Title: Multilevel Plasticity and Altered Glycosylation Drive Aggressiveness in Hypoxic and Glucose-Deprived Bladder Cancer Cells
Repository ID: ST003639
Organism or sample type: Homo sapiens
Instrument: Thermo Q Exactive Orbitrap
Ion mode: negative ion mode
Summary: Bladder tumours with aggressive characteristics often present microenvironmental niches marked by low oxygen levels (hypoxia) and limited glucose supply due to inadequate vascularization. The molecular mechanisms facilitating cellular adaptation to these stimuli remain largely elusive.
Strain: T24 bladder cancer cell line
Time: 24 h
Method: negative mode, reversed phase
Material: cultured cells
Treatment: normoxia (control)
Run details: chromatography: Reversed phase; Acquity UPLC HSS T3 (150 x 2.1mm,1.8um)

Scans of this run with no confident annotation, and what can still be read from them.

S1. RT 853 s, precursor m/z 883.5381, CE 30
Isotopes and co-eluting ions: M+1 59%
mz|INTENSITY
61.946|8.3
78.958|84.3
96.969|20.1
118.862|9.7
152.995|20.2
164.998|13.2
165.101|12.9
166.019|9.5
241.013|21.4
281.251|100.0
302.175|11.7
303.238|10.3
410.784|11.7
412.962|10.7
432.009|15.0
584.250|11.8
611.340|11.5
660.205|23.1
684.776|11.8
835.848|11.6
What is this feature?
Ion formula probably C47H80O13P-. A better scan would help confirm this.

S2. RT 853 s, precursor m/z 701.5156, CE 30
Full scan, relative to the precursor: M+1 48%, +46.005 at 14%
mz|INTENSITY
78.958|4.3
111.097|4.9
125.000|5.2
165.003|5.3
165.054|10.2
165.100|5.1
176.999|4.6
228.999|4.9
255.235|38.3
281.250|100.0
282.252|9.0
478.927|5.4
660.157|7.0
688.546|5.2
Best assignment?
Ion formula C39H74O8P-; adduct and structure open. A better scan would help confirm this.

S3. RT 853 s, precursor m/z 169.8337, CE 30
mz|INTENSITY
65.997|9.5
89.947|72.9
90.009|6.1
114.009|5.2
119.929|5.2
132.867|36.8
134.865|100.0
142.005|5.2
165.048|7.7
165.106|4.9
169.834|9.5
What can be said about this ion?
Likely inorganic or metal-containing ion.

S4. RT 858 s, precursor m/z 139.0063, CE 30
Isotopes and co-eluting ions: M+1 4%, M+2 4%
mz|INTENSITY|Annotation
79.956|5.8|
96.959|100.0|HO4S- (loss of C3H6)
97.930|11.2|
113.934|8.0|
139.007|29.1|C3H7O4S- precursor
Identity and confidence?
Ion C3H7O4S-, likely [M-H]- of C3H8O4S; structure open.
Chance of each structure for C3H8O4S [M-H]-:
- propan-2-yl hydrogen sulfate, CC(C)OS(=O)(=O)O 24%
- propyl hydrogen sulfate, CCCOS(=O)(=O)O 21%
- 2-hydroxypropane-1-sulfonic acid, CC(O)CS(=O)(=O)O 5%
- none of these 50%

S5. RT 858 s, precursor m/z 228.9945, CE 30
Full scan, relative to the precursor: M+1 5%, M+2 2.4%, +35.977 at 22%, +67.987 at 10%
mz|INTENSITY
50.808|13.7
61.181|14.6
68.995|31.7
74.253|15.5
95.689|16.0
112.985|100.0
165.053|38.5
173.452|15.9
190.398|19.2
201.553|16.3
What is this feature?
Ion formula probably C4H3F6O4-. Much of the strong signal is not assigned to this ion.

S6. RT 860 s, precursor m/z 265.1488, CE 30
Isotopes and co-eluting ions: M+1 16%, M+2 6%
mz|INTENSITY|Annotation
64.052|4.0|
65.929|4.1|
96.959|74.7|HO4S- (loss of C12H24)
159.078|5.9|
165.059|10.9|C6H13O3S- (loss of C6H12O)
165.085|5.5|
251.026|4.8|
265.149|100.0|C12H25O4S- precursor
What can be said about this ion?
[M-H]- of C12H26O4S; a weak lead is Dodecyl sulfate, CCCCCCCCCCCCOS(=O)(=O)O or something close to it. Class: Organic sulfuric acids and derivatives.
Chance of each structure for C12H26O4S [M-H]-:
- Dodecyl sulfate, CCCCCCCCCCCCOS(=O)(=O)O 52%
- none of these 48%

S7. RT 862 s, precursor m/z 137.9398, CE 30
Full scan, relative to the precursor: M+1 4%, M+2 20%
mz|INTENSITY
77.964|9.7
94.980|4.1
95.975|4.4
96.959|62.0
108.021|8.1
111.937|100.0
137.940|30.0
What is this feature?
Likely inorganic or metal-containing ion.

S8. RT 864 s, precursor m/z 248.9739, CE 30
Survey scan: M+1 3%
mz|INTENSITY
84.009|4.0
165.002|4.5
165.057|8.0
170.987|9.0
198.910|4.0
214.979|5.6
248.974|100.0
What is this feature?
Likely inorganic or metal-containing ion. A better scan would help confirm this.

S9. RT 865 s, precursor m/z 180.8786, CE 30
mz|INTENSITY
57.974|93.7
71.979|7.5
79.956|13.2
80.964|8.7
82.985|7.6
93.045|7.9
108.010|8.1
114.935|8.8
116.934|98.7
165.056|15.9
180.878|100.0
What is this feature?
Likely inorganic or metal-containing ion.

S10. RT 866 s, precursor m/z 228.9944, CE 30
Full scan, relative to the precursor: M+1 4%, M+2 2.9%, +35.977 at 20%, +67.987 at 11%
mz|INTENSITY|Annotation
61.987|18.3|
68.994|15.7|CF3- (loss of C3H3F3O4)
112.985|100.0|C2F3O2- (loss of C2H3F3O2)
129.004|13.7|
157.867|13.1|
165.057|30.8|
165.168|14.2|
223.071|13.5|
Best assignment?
Ion formula probably C4H3F6O4-.

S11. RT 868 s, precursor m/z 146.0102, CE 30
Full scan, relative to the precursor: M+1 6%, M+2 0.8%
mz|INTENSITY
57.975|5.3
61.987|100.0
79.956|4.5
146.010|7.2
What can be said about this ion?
Likely inorganic or metal-containing ion. A better scan would help confirm this.

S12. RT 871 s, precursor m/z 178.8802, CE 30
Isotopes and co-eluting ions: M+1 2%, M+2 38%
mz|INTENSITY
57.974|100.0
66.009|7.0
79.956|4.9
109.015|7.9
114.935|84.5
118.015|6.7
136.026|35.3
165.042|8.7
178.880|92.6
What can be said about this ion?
Likely inorganic or metal-containing ion.

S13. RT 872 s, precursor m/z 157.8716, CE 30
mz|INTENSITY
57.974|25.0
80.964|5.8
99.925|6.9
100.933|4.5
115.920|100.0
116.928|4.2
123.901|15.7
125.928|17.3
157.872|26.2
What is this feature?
Likely inorganic or metal-containing ion. The spectrum may be mixed.

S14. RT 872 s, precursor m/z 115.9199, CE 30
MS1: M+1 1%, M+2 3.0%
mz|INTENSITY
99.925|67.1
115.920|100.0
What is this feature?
Likely inorganic or metal-containing ion.

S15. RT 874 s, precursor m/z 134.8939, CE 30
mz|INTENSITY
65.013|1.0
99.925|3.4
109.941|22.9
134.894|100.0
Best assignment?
Likely inorganic or metal-containing ion.

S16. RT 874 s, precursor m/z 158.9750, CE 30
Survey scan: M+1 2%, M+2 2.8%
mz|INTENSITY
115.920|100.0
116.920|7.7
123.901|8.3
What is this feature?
Likely inorganic or metal-containing ion.
